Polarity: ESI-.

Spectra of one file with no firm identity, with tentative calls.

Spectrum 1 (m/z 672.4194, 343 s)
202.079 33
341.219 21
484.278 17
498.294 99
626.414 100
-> Ion formula probably C32H58N5O10-. Confidence 0.78.
Peak formulas, by exact mass: 341.219: C16H29N4O4-; 484.278: C22H38N5O7-; 498.294: C23H40N5O7-; 626.414: C31H56N5O8- (loss of CH2O2)

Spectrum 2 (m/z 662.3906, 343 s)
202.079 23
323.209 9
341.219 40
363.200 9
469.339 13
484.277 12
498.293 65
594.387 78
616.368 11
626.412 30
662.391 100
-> Ion C31H57ClN5O8-, likely [M+Cl]- of C31H57N5O8; structure open. A better scan would help confirm this. Confidence 0.88.
Peak formulas, by exact mass: 323.209: C16H27N4O3-; 363.200: C27H25N-•; 469.339: C24H45N4O5-; 484.277: C22H38N5O7-; 498.293: C23H40N5O7-; 594.387: C30H52N5O7- (loss of CH5ClO); 626.412: C31H56N5O8- (loss of HCl); 662.391: C31H57ClN5O8- precursor
Possible structures for C31H57N5O8 [M+Cl]- (probability): CCCCCCC(C)C(O)CC(=O)NCC(=O)NC(C(=O)NC(CC(C)C)C(=O)NC(C)C(=O)NC(C)C(=O)OC)C(C)C (in silico), p=0.12; not listed, p=0.88

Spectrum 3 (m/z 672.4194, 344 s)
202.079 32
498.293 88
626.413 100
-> Ion formula probably C32H58N5O10-. Confidence 0.78.
Peak formulas, by exact mass: 498.293: C23H40N5O7-; 626.413: C31H56N5O8- (loss of CH2O2)

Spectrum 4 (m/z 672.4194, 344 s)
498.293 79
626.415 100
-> Ion formula probably C32H58N5O10-. Confidence 0.78.
Peak formulas, by exact mass: 498.293: C23H40N5O7-; 626.415: C31H56N5O8- (loss of CH2O2)

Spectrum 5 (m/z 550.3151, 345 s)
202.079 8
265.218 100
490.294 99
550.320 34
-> A weak lead: LPC 17:2, C25H48NO7P, [M+HCOO]-. Confidence 0.55.
Peak formulas, by exact mass: 265.218: C17H29O2-; 490.294: C24H45NO7P- (loss of C2H4O2); 550.320: C26H49NO9P- precursor

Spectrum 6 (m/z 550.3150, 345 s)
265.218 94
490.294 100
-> A weak lead: LPC 17:2, C25H48NO7P, [M+HCOO]-. Confidence 0.55.
Peak formulas, by exact mass: 265.218: C17H29O2-; 490.294: C24H45NO7P- (loss of C2H4O2)

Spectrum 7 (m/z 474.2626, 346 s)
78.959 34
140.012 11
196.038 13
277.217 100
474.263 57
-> A weak lead: LPE 18:3, C23H42NO7P, [M-H]-. Confidence 0.52.
Peak formulas, by exact mass: 78.959: O3P-; 140.012: C2H7NO4P-; 196.038: C5H11NO5P-; 277.217: C18H29O2-; 474.263: C23H41NO7P- precursor

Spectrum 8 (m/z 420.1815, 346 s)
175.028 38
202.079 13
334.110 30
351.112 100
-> Ion C25H26NO5-, likely [M-H]- of C25H27NO5; structure open. Confidence 0.88.
Peak formulas, by exact mass: 175.028: C9H5NO3-•; 351.112: C20H17NO5-•

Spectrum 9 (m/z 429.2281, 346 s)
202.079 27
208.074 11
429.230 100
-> Ion formula C25H33O6-; adduct and structure open. A better scan would help confirm this. Confidence 0.93.
Peak formulas, by exact mass: 208.074: C11H12O4-•; 429.230: C25H33O6- precursor

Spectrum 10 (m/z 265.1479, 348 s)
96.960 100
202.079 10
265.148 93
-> Ion C12H25O4S-, likely [M-H]- of C12H26O4S; structure open. A better scan would help confirm this. Confidence 0.89.
Peak formulas, by exact mass: 96.960: HO4S-; 265.148: C12H25O4S- precursor
Possible structures for C12H26O4S [M-H]- (probability): Dodecyl sulfate, CCCCCCCCCCCCOS(=O)(=O)O, p=0.30; 10-methylundecyl hydrogen sulfate, CC(C)CCCCCCCCCOS(=O)(=O)O, p=0.04; 2-methylundecyl hydrogen sulfate, CCCCCCCCCC(C)COS(=O)(=O)O, p=0.03; dodecan-6-yl hydrogen sulfate, CCCCCCC(CCCCC)OS(=O)(=O)O, p=0.03; not listed, p=0.60

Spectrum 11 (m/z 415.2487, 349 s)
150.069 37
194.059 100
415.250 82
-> Ion C25H35O5-, likely [M-H]- of C25H36O5; structure open. Class: Prenol lipids. Confidence 0.98.
Peak formulas, by exact mass: 150.069: C9H10O2-•; 194.059: C10H10O4-•; 415.250: C25H35O5- precursor
Possible structures for C25H36O5 [M-H]- (probability): CC(=CCC1(C)C(=O)C(C)=C(O)C(C(=O)O)=C1C)CCC=C(C)CCC1OC1(C)C, p=0.21; COC(=O)C1=C(C)C(C)(CC=C(C)CCC=C(C)CCC2OC2(C)C)C(=O)C=C1O, p=0.04; CC1=C2OC3(CC2(C)C(C)=C(C(=O)O)C1=O)C(C)CCC1C(C)(C)C(O)CCC13C, p=0.03; not listed, p=0.72

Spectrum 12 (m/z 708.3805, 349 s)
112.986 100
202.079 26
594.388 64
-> Ion formula probably C32H55N5NaO11-. Another ion of the same compound would help confirm this. Confidence 0.89.
Peak formulas, by exact mass: 112.986: C2H2NaO4-; 594.388: C30H52N5O7-

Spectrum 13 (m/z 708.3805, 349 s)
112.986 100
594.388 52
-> Ion formula C32H55N5NaO11-; adduct and structure open. Another ion of the same compound would help confirm this. Confidence 0.92.
Peak formulas, by exact mass: 112.986: C2H2NaO4-; 594.388: C30H52N5O7-

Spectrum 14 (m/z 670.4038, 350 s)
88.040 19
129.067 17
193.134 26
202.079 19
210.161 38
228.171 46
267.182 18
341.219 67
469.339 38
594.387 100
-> By mass alone: 129.067 C5H9N2O2-, 88.040 C3H6NO2-. Formula candidates: C32H56N5O10- (score 0.31, explains 100%).

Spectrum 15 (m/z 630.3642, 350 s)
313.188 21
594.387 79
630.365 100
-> Ion formula probably C30H53ClN5O7-. Confidence 0.78.
Peak formulas, by exact mass: 313.188: C14H25N4O4-; 594.387: C30H52N5O7- (loss of HCl); 630.365: C30H53ClN5O7- precursor
Possible structures for C30H53N5O7 [M+Cl]- (probability): CCCCCCCC1OC(=O)C(CC(C)C)NC(=O)C(C(C)C)NC(=O)C(C)NC(=O)C(C)NC(=O)CNC(=O)C1C, p=0.05; emericellamide D, CCCCCCC(C)C1CC(=O)NCC(=O)NC(C(C)C)C(=O)NC(CC(C)C)C(=O)NC(C)C(=O)NC(C)C(=O)O1, p=0.04; CCCCCCCCCC1OC(=O)C(C)NC(=O)C(C)NC(=O)C(CC(C)C)NC(=O)C(C(C)C)NC(=O)CNC1=O (in silico), p=0.03; not listed, p=0.88

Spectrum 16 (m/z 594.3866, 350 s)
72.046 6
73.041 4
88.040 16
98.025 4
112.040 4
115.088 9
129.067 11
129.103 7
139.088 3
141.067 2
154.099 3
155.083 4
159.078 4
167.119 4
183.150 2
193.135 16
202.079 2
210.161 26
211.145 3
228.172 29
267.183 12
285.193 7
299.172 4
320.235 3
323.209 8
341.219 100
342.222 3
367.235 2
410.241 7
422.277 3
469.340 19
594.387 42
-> [M-H]- of C30H53N5O7; a weak lead is CCCCCCC(C)C1OC(=O)CNC(=O)C(C)NC(=O)C(CC(C)C)NC(=O)C(C(C)C)NC(=O)CNC(=O)C1C or something close to it. Class: Peptidomimetics. Confidence 0.51.
Peak formulas, by exact mass: 72.046: C3H6NO-; 73.041: C2H5N2O-; 88.040: C3H6NO2-; 115.088: C5H11N2O-; 129.067: C5H9N2O2-; 129.103: C6H13N2O-; 193.135: C11H17N2O-; 210.161: C11H20N3O-; 228.172: C11H22N3O2-; 267.183: C13H23N4O2-; 285.193: C13H25N4O3-; 323.209: C16H27N4O3-; 341.219: C16H29N4O4-; 410.241: C19H32N5O5-; 469.340: C24H45N4O5-; 594.387: C30H52N5O7- precursor
Possible structures for C30H53N5O7 [M-H]- (probability): emericellamide C, CCCCCCCC1OC(=O)C(C)NC(=O)C(C)NC(=O)C(CC(C)C)NC(=O)C(C(C)C)NC(=O)CNC(=O)C1C, p=0.30; CCCCCCC(C)C1OC(=O)CNC(=O)C(C)NC(=O)C(CC(C)C)NC(=O)C(C(C)C)NC(=O)CNC(=O)C1C, p=0.07; emericellamide D, CCCCCCC(C)C1CC(=O)NCC(=O)NC(C(C)C)C(=O)NC(CC(C)C)C(=O)NC(C)C(=O)NC(C)C(=O)O1, p=0.06; CCCCCC(C)C1OC(=O)C(C)NC(=O)C(C)NC(=O)C(CC(C)C)NC(=O)C(C(C)C)NC(=O)CNC(=O)C1C (in silico), p=0.03; not listed, p=0.54
